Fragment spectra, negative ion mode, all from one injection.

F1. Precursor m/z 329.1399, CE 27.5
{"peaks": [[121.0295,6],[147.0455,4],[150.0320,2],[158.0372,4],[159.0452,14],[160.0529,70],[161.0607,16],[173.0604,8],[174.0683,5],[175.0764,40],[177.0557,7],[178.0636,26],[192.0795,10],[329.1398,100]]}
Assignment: [M-H]- of C19H22O5; a weak lead is Imperanene, COc1cc(C=CC(CO)Cc2ccc(O)c(OC)c2)ccc1O or something close to it. (p = 0.51).
Chance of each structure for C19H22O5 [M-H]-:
  0.35 Imperanene, COc1cc(C=CC(CO)Cc2ccc(O)c(OC)c2)ccc1O
  0.65 something else
Fragment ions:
  121.0295 C7H5O2-
  147.0455 C9H7O2-
  159.0452 C10H7O2-
  160.0529 C10H8O2-•
  161.0607 C10H9O2-
  173.0604 C11H9O2-
  175.0764 C11H11O2-
  177.0557 C10H9O3-
  178.0636 C10H10O3-•
  192.0795 C11H12O3-•
  329.1398 precursor

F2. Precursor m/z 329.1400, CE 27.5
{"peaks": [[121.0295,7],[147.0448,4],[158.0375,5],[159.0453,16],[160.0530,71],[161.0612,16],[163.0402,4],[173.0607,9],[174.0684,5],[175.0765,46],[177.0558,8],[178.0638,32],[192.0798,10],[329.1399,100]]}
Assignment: [M-H]- of C19H22O5; a weak lead is Imperanene, COc1cc(C=CC(CO)Cc2ccc(O)c(OC)c2)ccc1O or something close to it. (p = 0.51).
Chance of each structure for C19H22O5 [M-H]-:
  0.35 Imperanene, COc1cc(C=CC(CO)Cc2ccc(O)c(OC)c2)ccc1O
  0.65 something else
Fragment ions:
  121.0295 C7H5O2-
  147.0448 C9H7O2-
  159.0453 C10H7O2-
  160.0530 C10H8O2-•
  161.0612 C10H9O2-
  163.0402 C9H7O3-
  173.0607 C11H9O2-
  175.0765 C11H11O2-
  177.0558 C10H9O3-
  178.0638 C10H10O3-•
  192.0798 C11H12O3-•
  329.1399 precursor

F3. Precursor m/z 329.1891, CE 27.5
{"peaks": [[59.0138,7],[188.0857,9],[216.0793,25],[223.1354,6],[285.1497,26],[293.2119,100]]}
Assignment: Precursor loses HCl to 293.2119. By mass alone: 59.0138 C2H3O2-. No formula scored well. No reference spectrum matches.

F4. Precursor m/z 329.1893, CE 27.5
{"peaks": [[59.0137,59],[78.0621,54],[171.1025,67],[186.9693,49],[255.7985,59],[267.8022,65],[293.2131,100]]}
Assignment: Ion formula probably C18H30ClO3-.

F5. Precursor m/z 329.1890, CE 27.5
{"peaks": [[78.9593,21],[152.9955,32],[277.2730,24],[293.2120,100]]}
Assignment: Ion formula probably C18H30ClO3-. (p = 0.89).
Fragment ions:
  78.9593 CClO2-
  293.2120 C18H29O3- (loss of HCl)

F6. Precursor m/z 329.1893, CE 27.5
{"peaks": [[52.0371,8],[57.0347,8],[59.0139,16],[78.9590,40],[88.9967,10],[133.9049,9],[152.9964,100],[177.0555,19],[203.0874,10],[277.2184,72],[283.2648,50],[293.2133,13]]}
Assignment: Precursor loses HCl to 293.2133. By mass alone: 59.0139 C2H3O2-, 57.0347 C3H5O-. No formula scored well. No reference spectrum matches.

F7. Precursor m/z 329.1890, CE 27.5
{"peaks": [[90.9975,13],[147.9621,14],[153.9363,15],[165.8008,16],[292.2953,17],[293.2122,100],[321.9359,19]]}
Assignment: Ion formula probably C18H30ClO3-. (p = 0.74).
Fragment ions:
  293.2122 C18H29O3- (loss of HCl)

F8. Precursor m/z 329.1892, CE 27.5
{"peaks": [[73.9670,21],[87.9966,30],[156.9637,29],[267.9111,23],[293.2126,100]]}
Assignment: Ion formula probably C18H30ClO3-.

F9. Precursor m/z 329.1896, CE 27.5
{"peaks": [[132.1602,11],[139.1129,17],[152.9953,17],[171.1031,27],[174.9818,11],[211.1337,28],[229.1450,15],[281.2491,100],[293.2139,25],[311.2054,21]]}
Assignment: Precursor loses HCl to 293.2139. By mass alone: 171.1031 C9H15O3-, 139.1129 C9H15O-. No formula scored well. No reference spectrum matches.

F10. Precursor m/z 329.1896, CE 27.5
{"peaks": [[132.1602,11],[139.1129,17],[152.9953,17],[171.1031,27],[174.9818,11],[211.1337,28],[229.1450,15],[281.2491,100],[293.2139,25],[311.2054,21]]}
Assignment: Precursor loses HCl to 293.2139. By mass alone: 171.1031 C9H15O3-, 139.1129 C9H15O-. No formula scored well. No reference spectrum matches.

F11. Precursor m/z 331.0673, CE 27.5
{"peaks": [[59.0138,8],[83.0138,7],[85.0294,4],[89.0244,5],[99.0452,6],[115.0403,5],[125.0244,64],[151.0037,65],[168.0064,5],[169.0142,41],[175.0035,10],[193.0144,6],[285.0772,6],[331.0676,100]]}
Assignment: [M-H]- of C13H16O10; a weak lead is O=C(O)c1c(O)cc(OC2OC(CO)C(O)C(O)C2O)cc1O or something close to it. (p = 0.52).
Chance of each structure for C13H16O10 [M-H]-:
  0.18 O=C(O)c1c(O)cc(OC2OC(CO)C(O)C(O)C2O)cc1O
  0.05 O=C(O)c1c(O)cc(O)cc1OC1OC(CO)C(O)C(O)C1O
  0.77 something else
Fragment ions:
  59.0138 C2H3O2-
  83.0138 C4H3O2-
  85.0294 C4H5O2-
  89.0244 C3H5O3-
  99.0452 C5H7O2-
  115.0403 C5H7O3-
  125.0244 C6H5O3-
  169.0142 C7H5O5-
  193.0144 C9H5O5-
  331.0676 precursor

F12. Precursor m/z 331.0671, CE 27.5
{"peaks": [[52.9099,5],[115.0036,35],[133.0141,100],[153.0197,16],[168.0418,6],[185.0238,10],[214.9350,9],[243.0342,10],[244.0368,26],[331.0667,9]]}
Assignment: Ion formula probably C13H15O10-. (p = 0.70).
Fragment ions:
  115.0036 C4H3O4-
  133.0141 C4H5O5-
  153.0197 C7H5O4-
  331.0667 precursor

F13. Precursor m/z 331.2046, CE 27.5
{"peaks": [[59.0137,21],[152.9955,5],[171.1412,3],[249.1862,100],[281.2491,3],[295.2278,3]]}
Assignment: By mass alone: 59.0137 C2H3O2-. Tentative formulas, best first: C17H32O4P- (score 0.16, explains 66%). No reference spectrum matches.

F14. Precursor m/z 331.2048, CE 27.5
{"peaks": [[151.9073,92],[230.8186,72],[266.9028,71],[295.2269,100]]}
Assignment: Likely formula C18H32O3 ([M+Cl]-, ion C18H32ClO3-). Some main peaks are unassigned, so the spectrum may be mixed.

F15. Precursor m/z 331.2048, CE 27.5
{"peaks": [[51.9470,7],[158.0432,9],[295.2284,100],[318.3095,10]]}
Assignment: Likely formula C18H33ClO3 ([M-H]-, ion C18H32ClO3-). (p = 0.78).
Fragment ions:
  295.2284 C18H31O3- (loss of HCl)

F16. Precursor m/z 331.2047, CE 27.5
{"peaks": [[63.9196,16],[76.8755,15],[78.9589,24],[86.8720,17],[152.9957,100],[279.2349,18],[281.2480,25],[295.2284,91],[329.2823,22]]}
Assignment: Ion formula probably C18H32ClO3-. Some main peaks are unassigned, so the spectrum may be mixed.

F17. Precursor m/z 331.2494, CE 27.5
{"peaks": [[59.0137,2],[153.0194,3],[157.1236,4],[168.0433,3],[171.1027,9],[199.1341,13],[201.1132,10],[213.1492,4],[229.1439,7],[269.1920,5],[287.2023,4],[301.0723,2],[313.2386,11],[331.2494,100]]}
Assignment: Likely formula C18H36O5 ([M-H]-, ion C18H35O5-). Likely class: Fatty Acyls. (p = 0.99).
Chance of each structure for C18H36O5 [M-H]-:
  0.12 9,10,13-trihydroxystearic acid, CCCCCC(O)CCC(O)C(O)CCCCCCCC(=O)O
  0.11 9,10,12-trihydroxyoctadecanoic acid, CCCCCCC(O)CC(O)C(O)CCCCCCCC(=O)O
  0.07 9,12,13-trihydroxyoctadecanoic acid, CCCCCC(O)C(O)CCC(O)CCCCCCCC(=O)O (in silico)
  0.07 7,8,10-trihydroxyoctadecanoic acid, CCCCCCCCC(O)CC(O)C(O)CCCCCC(=O)O
  0.06 11,12,13-trihydroxyoctadecanoic acid, CCCCCC(O)C(O)C(O)CCCCCCCCCC(=O)O
  0.57 something else
Fragment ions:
  59.0137 C2H3O2-
  157.1236 C9H17O2-
  171.1027 C9H15O3-
  199.1341 C11H19O3-
  201.1132 C10H17O4-
  213.1492 C12H21O3-
  229.1439 C12H21O4-
  313.2386 C18H33O4- (loss of H2O)
  331.2494 precursor

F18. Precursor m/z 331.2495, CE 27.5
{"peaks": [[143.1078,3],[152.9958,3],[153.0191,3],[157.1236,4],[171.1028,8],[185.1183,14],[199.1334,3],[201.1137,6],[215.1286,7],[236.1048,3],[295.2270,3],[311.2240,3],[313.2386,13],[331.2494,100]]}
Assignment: [M-H]- of C18H36O5; a weak lead is 10,11,12-trihydroxyoctadecanoic acid, CCCCCCC(O)C(O)C(O)CCCCCCCCC(=O)O or something close to it. Likely class: Fatty Acyls. (p = 0.51).
Chance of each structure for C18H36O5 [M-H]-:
  0.07 9,10,12-trihydroxyoctadecanoic acid, CCCCCCC(O)CC(O)C(O)CCCCCCCC(=O)O
  0.05 9,10,11-trihydroxyoctadecanoic acid, CCCCCCCC(O)C(O)C(O)CCCCCCCC(=O)O
  0.05 9,11,12-trihydroxyoctadecanoic acid, CCCCCCC(O)C(O)CC(O)CCCCCCCC(=O)O
  0.05 10,11,12-trihydroxyoctadecanoic acid, CCCCCCC(O)C(O)C(O)CCCCCCCCC(=O)O
  0.78 something else
Fragment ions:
  143.1078 C8H15O2-
  157.1236 C9H17O2-
  171.1028 C9H15O3-
  185.1183 C10H17O3-
  199.1334 C11H19O3-
  201.1137 C10H17O4-
  215.1286 C11H19O4-
  295.2270 C18H31O3- (loss of 2 H2O)
  313.2386 C18H33O4- (loss of H2O)
  331.2494 precursor

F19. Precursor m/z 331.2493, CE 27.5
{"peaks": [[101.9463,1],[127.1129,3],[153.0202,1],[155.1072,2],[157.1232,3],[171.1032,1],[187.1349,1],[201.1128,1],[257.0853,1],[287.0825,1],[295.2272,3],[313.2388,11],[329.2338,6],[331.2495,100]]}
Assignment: Likely formula C18H36O5 ([M-H]-, ion C18H35O5-). Likely class: Fatty Acyls. (p = 0.98).
Chance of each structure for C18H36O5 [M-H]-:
  0.30 Isophloionolic acid, O=C(O)CCCCCCCC(O)C(O)CCCCCCCCO
  0.19 9,10,11-trihydroxyoctadecanoic acid, CCCCCCCC(O)C(O)C(O)CCCCCCCC(=O)O
  0.03 9,10,13-trihydroxystearic acid, CCCCCC(O)CCC(O)C(O)CCCCCCCC(=O)O
  0.48 something else
Fragment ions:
  127.1129 C8H15O-
  155.1072 C9H15O2-
  157.1232 C9H17O2-
  171.1032 C9H15O3-
  187.1349 C10H19O3-
  201.1128 C10H17O4-
  295.2272 C18H31O3- (loss of 2 H2O)
  313.2388 C18H33O4- (loss of H2O)
  331.2495 precursor

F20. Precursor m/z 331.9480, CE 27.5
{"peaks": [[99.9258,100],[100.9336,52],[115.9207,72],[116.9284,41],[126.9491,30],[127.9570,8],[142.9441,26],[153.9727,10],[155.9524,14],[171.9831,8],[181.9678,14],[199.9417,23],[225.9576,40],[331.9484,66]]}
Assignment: Likely inorganic or metal-containing ion. (p = 0.80).

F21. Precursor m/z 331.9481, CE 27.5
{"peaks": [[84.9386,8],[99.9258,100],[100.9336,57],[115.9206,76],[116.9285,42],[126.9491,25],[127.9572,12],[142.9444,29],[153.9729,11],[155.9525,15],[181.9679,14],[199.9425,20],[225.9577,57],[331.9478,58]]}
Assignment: Likely inorganic or metal-containing ion. (p = 0.80).

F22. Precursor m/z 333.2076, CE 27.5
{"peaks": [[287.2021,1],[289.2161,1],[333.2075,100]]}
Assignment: The ion is C20H29O4-. (p = 1.00).
Fragment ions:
  287.2021 C19H27O2- (loss of CH2O2)
  333.2075 precursor

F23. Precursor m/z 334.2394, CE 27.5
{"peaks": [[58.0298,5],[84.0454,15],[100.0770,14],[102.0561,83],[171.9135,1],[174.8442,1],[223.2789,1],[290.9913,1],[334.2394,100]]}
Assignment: Likely formula C20H33NO3 ([M-H]-, ion C20H32NO3-). (p = 0.70).
Fragment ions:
  58.0298 C2H4NO-
  84.0454 C4H6NO-
  100.0770 C5H10NO-
  102.0561 C4H8NO2-
  334.2394 precursor

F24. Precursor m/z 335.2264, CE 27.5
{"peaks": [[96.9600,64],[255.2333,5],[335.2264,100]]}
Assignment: Likely formula C17H36O4S ([M-H]-, ion C17H35O4S-). Likely class: Organic sulfuric acids and derivatives. (p = 0.89).
Chance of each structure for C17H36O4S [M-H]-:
  0.37 heptadecyl sulfate, CCCCCCCCCCCCCCCCCOS(=O)(=O)O
  0.12 3,9-diethyltridecan-6-yl hydrogen sulfate, CCCCC(CC)CCC(CCC(CC)CC)OS(=O)(=O)O
  0.06 heptadecan-2-yl hydrogen sulfate, CCCCCCCCCCCCCCCC(C)OS(=O)(=O)O
  0.04 heptadecan-9-yl hydrogen sulfate, CCCCCCCCC(CCCCCCCC)OS(=O)(=O)O
  0.04 7-methylhexadecyl hydrogen sulfate, CCCCCCCCCC(C)CCCCCCOS(=O)(=O)O
  0.37 something else
Fragment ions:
  96.9600 HO4S-
  255.2333 C16H31O2- (loss of CH4O2S)
  335.2264 precursor

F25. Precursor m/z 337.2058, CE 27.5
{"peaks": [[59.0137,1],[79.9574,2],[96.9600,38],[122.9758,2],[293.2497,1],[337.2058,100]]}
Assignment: [M-H]- of C16H34O5S; probably 2-tetradecoxyethyl hydrogen sulfate, CCCCCCCCCCCCCCOCCOS(=O)(=O)O or a near isomer. Likely class: Organic sulfuric acids and derivatives. (p = 0.79).
Chance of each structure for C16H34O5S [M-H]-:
  0.79 2-tetradecoxyethyl hydrogen sulfate, CCCCCCCCCCCCCCOCCOS(=O)(=O)O
  0.21 something else
Fragment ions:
  96.9600 HO4S-
  122.9758 C2H3O4S-
  337.2058 precursor

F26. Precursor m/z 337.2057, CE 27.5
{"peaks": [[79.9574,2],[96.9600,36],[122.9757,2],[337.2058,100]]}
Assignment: [M-H]- of C16H34O5S; probably 2-tetradecoxyethyl hydrogen sulfate, CCCCCCCCCCCCCCOCCOS(=O)(=O)O or a near isomer. Likely class: Organic sulfuric acids and derivatives. (p = 0.79).
Chance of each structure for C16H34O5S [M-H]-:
  0.79 2-tetradecoxyethyl hydrogen sulfate, CCCCCCCCCCCCCCOCCOS(=O)(=O)O
  0.21 something else
Fragment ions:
  96.9600 HO4S-
  122.9757 C2H3O4S-
  337.2058 precursor

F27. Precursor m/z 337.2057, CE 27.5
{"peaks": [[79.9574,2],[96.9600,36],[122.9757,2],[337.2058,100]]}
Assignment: [M-H]- of C16H34O5S; probably 2-tetradecoxyethyl hydrogen sulfate, CCCCCCCCCCCCCCOCCOS(=O)(=O)O or a near isomer. Likely class: Organic sulfuric acids and derivatives. (p = 0.79).
Chance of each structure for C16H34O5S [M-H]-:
  0.79 2-tetradecoxyethyl hydrogen sulfate, CCCCCCCCCCCCCCOCCOS(=O)(=O)O
  0.21 something else
Fragment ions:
  96.9600 HO4S-
  122.9757 C2H3O4S-
  337.2058 precursor

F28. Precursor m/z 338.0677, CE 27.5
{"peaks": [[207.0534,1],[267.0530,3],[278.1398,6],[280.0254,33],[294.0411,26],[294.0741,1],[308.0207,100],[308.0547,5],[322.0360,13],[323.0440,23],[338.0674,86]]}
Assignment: Tentative formulas, best first: C18H12NO6- (score 0.70, explains 85%). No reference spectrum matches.

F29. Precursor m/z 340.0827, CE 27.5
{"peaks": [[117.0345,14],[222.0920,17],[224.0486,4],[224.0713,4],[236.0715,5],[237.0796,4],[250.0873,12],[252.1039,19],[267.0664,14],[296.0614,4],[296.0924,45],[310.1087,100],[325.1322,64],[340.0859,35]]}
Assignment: Ion formula probably C18H14NO6-.

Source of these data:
Organism listed for the study: Coptis chinensis
Acquired on: Q Exactive
Title: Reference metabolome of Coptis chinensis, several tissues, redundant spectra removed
